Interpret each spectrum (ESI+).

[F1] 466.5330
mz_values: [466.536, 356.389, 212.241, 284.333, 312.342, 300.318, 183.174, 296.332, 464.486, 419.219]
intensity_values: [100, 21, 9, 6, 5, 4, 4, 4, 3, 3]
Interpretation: Tentative composition C32H68N+. Eluted at 11.9 min.

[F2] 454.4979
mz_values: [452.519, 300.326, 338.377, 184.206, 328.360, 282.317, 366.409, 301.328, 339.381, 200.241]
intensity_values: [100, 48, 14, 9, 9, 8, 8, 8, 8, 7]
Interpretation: Tentative composition C30H64NO+. This scan alone may not settle the call. Eluted at 12.0 min.

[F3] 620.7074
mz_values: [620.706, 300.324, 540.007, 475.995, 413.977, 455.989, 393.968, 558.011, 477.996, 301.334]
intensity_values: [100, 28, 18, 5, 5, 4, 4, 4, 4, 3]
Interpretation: Likely inorganic or metal-containing ion. This scan alone may not settle the call. Eluted at 12.1 min.

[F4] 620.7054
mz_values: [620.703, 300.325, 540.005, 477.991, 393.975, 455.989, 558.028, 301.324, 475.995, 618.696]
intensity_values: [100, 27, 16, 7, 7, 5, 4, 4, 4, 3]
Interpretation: Likely inorganic or metal-containing ion. This scan alone may not settle the call. Eluted at 12.1 min.

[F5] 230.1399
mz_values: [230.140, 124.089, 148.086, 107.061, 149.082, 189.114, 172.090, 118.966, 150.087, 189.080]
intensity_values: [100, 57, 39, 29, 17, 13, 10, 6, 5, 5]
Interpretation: Tentative composition C12H16N5+. This scan alone may not settle the call. Eluted at 12.3 min.
Peak assignments: 107.061 C6H7N2+; 148.086 C8H10N3+; 149.082 C7H9N4+; 189.114 C10H13N4+; 230.140 precursor

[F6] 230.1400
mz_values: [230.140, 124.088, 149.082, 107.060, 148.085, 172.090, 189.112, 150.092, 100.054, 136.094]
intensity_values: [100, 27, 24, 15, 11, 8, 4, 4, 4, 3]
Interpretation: Tentative composition C12H16N5+. This scan alone may not settle the call. Eluted at 12.3 min.
Peak assignments: 107.060 C6H7N2+; 124.088 C6H10N3+; 149.082 C7H9N4+; 230.140 precursor

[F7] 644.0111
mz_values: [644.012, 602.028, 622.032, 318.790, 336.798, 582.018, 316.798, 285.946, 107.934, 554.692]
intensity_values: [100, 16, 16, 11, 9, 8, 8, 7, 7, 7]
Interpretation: Likely inorganic or metal-containing ion. Eluted at 12.5 min.

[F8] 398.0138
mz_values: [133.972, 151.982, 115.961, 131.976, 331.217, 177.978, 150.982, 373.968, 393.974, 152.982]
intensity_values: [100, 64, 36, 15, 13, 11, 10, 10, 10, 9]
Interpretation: Likely inorganic or metal-containing ion. Eluted at 12.8 min.

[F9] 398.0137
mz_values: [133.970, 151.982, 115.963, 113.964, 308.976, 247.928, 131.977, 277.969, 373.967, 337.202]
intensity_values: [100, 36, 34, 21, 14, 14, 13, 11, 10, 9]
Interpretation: Likely inorganic or metal-containing ion. Eluted at 12.9 min.

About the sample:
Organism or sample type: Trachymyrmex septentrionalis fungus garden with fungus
MS platform: maXis
Material: fungus garden
Method: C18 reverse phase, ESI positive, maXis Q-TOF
Extract: dichloromethane-methanol 2:1
Strain: JKS1884
Title: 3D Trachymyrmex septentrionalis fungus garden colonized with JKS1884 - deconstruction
